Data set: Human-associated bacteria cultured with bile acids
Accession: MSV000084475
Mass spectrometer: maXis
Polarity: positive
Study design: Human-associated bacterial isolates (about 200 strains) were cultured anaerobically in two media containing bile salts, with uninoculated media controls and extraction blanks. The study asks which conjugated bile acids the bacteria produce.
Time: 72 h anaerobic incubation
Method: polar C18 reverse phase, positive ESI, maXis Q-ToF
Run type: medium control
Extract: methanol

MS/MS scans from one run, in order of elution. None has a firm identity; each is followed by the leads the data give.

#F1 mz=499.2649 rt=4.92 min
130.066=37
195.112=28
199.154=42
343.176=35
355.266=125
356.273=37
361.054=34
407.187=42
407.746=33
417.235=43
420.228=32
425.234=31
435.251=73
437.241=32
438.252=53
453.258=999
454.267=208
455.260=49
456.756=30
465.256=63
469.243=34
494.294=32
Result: Ion formula probably C27H40NaO7+. This scan alone may not settle the call.

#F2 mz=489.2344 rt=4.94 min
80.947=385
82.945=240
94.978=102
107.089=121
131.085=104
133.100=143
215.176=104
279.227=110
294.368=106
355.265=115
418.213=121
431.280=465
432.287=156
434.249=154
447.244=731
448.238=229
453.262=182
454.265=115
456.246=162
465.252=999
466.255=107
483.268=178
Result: By mass alone: 131.085 C10H11+. No confident formula. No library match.

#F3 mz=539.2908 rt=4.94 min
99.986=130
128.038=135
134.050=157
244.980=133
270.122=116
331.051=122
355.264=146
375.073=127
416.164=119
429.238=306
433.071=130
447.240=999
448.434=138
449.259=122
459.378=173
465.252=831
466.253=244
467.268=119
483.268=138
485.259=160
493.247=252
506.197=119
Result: Losses from the precursor: C2H6O to 493.247, 3 H2O to 485.259. No confident formula. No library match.
